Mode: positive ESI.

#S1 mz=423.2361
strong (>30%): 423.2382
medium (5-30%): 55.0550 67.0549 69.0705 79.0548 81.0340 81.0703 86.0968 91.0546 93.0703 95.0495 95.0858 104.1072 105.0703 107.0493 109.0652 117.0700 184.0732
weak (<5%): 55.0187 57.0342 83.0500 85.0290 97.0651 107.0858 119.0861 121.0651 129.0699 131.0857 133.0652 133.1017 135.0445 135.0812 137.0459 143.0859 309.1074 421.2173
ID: Fragments with one fitting formula: 143.0859 C11H11+, 135.0812 C9H11O+, 133.1017 C10H13+, 131.0857 C10H11+, 129.0699 C10H9+, 121.0651 C8H9O+, 119.0861 C9H11+, 117.0700 C9H9+, 109.0652 C7H9O+, 107.0858 C8H11+, 105.0703 C8H9+, 104.1072 C5H14NO+, 97.0651 C6H9O+, 95.0858 C7H11+, 95.0495 C6H7O+, 93.0703 C7H9+, 91.0546 C7H7+, 86.0968 C5H12N+, 85.0290 C4H5O2+, 83.0500 C5H7O+, 81.0703 C6H9+, 81.0340 C5H5O+, 79.0548 C6H7+, 69.0705 C5H9+, 67.0549 C5H7+, 57.0342 C3H5O+, 55.0550 C4H7+, 55.0187 C3H3O+. Formula: undetermined. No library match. RT 2.5 min.

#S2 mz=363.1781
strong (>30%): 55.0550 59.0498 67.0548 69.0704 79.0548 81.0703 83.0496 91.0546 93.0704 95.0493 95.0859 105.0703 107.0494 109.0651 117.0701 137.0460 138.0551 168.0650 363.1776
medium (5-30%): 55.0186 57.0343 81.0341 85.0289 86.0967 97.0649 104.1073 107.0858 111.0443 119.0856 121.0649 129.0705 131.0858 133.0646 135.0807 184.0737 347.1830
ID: Fragments with one fitting formula: 131.0858 C10H11+, 129.0705 C10H9+, 119.0856 C9H11+, 117.0701 C9H9+, 111.0443 C6H7O2+, 109.0651 C7H9O+, 107.0858 C8H11+, 107.0494 C7H7O+, 105.0703 C8H9+, 104.1073 C5H14NO+, 95.0859 C7H11+, 95.0493 C6H7O+, 93.0704 C7H9+, 91.0546 C7H7+, 86.0967 C5H12N+, 85.0289 C4H5O2+, 83.0496 C5H7O+, 81.0703 C6H9+, 81.0341 C5H5O+, 79.0548 C6H7+, 69.0704 C5H9+, 67.0548 C5H7+, 59.0498 C3H7O+, 57.0343 C3H5O+, 55.0550 C4H7+, 55.0186 C3H3O+. Formula: undetermined. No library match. RT 2.5 min.

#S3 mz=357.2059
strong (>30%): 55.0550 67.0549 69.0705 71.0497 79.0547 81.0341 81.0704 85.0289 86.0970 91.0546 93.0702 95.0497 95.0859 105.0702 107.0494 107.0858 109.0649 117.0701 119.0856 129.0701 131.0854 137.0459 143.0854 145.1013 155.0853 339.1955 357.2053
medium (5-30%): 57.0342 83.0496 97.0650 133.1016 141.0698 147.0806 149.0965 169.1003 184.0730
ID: Losses from the precursor: H2O to 339.1955. Fragments with one fitting formula: 155.0853 C12H11+, 149.0965 C10H13O+, 145.1013 C11H13+, 143.0854 C11H11+, 141.0698 C11H9+, 133.1016 C10H13+, 131.0854 C10H11+, 129.0701 C10H9+, 119.0856 C9H11+, 117.0701 C9H9+, 107.0858 C8H11+, 107.0494 C7H7O+, 105.0702 C8H9+, 97.0650 C6H9O+, 95.0859 C7H11+, 95.0497 C6H7O+, 93.0702 C7H9+, 91.0546 C7H7+, 86.0970 C5H12N+, 85.0289 C4H5O2+, 83.0496 C5H7O+, 81.0704 C6H9+, 81.0341 C5H5O+, 79.0547 C6H7+, 71.0497 C4H7O+, 69.0705 C5H9+, 67.0549 C5H7+, 57.0342 C3H5O+, 55.0550 C4H7+. Formula: undetermined. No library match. RT 2.5 min.

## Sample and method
Mass spectrometer: Q Exactive
Preparation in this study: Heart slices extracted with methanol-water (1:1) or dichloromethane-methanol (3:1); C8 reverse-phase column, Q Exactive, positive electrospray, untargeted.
Method: C8 column, positive mode, Q Exactive
Run type: pooled QC
Study: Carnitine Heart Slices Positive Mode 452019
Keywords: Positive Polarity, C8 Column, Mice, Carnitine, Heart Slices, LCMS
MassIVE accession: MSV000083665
